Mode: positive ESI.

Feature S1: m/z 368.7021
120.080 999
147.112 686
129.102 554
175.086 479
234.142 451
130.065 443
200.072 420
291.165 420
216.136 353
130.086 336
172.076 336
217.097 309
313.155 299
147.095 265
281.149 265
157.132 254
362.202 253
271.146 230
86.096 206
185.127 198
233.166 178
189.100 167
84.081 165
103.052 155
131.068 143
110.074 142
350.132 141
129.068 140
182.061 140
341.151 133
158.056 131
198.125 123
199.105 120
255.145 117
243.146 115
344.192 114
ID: Low-mass fragments fit 147.112 C6H15N2O2+, 130.065 C9H8N+, 120.080 C8H10N+. No formula scored well. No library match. Eluted at 1.8 min.

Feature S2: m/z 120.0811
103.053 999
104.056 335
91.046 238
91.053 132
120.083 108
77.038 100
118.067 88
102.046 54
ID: Best ion formula, uncertain: C8H10N+. This scan alone may not settle the call. Eluted at 0.7 min.

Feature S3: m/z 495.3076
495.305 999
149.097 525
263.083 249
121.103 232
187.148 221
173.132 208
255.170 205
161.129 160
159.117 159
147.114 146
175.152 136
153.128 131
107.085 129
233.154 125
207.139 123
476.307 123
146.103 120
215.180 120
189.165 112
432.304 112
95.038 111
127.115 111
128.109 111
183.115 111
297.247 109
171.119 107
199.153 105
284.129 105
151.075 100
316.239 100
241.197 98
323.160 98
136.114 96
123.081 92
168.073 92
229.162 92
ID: Likely formula C29H44O5 ([M+Na]+, ion C29H44NaO5+). Another ion of the same compound would help confirm this. Confidence 0.74. Eluted at 2.7 min.

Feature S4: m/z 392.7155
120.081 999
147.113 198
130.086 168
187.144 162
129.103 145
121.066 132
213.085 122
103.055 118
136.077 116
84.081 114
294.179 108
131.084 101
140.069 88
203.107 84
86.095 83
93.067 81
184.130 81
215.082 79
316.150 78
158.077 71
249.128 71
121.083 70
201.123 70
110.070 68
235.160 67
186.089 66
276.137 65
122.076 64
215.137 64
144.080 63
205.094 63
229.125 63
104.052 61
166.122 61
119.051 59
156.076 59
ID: Low-mass fragments fit 129.103 C6H13N2O+, 120.081 C8H10N+, 103.055 C8H7+. No formula scored well. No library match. Eluted at 2.0 min.

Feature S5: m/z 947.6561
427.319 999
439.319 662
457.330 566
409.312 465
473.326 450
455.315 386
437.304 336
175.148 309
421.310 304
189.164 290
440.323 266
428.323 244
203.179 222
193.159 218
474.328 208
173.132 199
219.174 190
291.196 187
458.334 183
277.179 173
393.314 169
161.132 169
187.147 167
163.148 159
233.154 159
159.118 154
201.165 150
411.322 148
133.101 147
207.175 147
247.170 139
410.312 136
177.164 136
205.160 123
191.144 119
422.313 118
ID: Low-mass fragments fit 163.148 C12H19+, 133.101 C10H13+. No formula scored well. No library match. Eluted at 2.7 min.

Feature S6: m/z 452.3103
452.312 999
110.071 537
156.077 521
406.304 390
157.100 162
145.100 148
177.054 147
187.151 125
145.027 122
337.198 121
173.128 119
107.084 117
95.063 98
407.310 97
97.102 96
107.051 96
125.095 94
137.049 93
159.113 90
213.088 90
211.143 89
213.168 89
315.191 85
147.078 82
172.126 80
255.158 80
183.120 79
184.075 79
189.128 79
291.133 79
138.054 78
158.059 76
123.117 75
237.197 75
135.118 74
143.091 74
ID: Losses from the precursor: CH2O2 to 406.304. Likely formula C24H41N3O5 ([M+H]+, ion C24H42N3O5+). This scan alone may not settle the call. Confidence 0.71. Eluted at 2.3 min.

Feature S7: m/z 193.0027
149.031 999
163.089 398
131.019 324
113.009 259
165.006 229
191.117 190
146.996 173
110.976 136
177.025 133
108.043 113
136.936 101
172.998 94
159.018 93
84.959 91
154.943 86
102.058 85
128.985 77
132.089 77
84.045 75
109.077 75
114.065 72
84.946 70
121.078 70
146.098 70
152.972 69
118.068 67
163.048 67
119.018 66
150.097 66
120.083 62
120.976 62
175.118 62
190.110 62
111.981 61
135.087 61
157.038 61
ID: Low-mass fragments fit 84.045 C4H6NO+. No formula scored well. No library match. Eluted at 0.4 min.

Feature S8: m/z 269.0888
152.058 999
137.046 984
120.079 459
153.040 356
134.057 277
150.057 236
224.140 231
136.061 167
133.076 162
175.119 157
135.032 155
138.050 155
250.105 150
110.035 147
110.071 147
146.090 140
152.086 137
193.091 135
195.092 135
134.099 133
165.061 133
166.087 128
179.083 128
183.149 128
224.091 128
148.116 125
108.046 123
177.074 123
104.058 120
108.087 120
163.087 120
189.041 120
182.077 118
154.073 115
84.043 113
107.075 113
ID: Losses from the precursor: C5H8O4 to 137.046. Ion formula C10H13N4O5+; adduct and structure open. This scan alone may not settle the call. Confidence 0.93. Eluted at 0.7 min.
Possible structures for C10H12N4O5 [M+H]+ (probability): Allopurinol riboside, OCC1OC(n2ncc3c(O)ncnc32)C(O)C1O: 23% | Inosine, O=c1nc[nH]c2c1ncn2C1OC(CO)C(O)C1O: 18% | something else: 59%

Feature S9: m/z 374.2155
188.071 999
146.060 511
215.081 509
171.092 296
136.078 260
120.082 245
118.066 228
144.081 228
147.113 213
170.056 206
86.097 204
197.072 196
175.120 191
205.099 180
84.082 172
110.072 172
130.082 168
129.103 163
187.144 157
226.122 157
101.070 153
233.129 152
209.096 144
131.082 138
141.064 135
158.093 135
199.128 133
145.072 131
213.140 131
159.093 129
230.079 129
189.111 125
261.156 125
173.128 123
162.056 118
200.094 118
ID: Low-mass fragments fit 171.092 C11H11N2+, 120.082 C8H10N+, 118.066 C8H8N+. No formula scored well. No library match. Eluted at 1.7 min.

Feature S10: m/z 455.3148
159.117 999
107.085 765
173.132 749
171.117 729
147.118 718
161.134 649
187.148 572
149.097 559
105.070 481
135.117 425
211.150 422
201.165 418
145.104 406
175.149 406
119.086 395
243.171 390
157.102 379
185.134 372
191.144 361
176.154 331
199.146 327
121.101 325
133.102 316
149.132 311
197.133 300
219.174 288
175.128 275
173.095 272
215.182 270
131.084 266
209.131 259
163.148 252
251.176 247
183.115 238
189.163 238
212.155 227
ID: Best ion formula, uncertain: C29H43O4+. Confidence 0.80. Eluted at 2.6 min.

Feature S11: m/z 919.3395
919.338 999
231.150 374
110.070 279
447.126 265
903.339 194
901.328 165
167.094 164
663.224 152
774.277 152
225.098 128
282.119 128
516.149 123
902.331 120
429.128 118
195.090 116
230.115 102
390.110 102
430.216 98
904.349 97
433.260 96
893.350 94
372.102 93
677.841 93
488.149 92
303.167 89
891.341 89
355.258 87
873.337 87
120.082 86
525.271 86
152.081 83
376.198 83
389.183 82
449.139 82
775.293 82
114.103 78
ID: Losses from the precursor: H2O to 901.328, CO to 891.341, CH2O2 to 873.337. No formula scored well. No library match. Eluted at 2.3 min.

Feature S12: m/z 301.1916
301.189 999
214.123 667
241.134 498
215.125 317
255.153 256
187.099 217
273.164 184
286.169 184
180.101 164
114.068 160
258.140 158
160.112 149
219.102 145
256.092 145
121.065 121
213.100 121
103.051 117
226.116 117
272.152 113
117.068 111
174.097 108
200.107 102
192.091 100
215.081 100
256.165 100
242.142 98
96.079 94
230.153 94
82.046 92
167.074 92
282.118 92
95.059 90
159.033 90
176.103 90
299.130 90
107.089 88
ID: Low-mass fragments fit 160.112 C11H14N+. No formula scored well. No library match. Eluted at 2.3 min.

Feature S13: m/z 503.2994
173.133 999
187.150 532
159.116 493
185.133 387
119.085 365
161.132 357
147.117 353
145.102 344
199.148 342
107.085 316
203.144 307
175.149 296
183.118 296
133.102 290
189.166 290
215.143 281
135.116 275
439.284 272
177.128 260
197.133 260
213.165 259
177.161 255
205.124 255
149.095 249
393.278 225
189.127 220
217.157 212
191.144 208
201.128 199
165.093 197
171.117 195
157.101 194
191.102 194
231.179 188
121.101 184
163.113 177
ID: Losses from the precursor: CH2O2 + H2O to 439.284. Likely formula C29H42O7 ([M+H]+, ion C29H43O7+). Confidence 0.83. Eluted at 2.6 min.

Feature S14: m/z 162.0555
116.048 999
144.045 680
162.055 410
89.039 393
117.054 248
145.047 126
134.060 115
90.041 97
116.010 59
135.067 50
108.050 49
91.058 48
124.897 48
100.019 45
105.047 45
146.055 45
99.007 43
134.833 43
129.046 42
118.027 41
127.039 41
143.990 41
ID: Losses from the precursor: H2O to 144.045, CO to 134.060. Likely formula C9H7NO2 ([M+H]+, ion C9H8NO2+). This scan alone may not settle the call. Confidence 0.89. Eluted at 1.9 min.
Possible structures for C9H7NO2 [M+H]+ (probability): 2,4-Quinolinediol, Oc1cc(O)c2ccccc2n1: 18% | 2,8-Quinolinediol, O=c1ccc2cccc(O)c2[nH]1: 5% | quinoline-2,6-diol, Oc1ccc2nc(O)ccc2c1: 4% | 7-hydroxy-1H-quinolin-2-one, O=c1ccc2ccc(O)cc2[nH]1: 3% | something else: 70%

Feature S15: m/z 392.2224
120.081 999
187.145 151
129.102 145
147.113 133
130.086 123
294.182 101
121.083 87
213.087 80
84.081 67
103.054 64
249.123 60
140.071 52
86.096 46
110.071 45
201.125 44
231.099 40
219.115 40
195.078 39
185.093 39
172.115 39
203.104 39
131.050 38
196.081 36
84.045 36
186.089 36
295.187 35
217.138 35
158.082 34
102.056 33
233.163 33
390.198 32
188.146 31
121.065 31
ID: Low-mass fragments fit 120.081 C8H10N+, 103.054 C8H7+, 84.081 C5H10N+. No formula scored well. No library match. Eluted at 2.0 min.

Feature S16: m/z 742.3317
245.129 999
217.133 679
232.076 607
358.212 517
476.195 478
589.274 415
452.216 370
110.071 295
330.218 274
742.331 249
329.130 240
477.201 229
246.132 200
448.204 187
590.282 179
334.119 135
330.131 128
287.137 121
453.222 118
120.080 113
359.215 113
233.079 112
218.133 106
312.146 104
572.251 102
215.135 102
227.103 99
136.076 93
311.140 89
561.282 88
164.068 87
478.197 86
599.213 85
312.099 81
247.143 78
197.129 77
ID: No formula scored well. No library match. Eluted at 2.0 min.

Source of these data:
Species: Mus musculus
Mass spectrometer: impact
Study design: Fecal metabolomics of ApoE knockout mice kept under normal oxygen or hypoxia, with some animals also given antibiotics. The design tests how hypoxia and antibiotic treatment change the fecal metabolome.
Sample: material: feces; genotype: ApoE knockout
Data set: ApoE-Knockout Mice Hypoxia Antibiotics
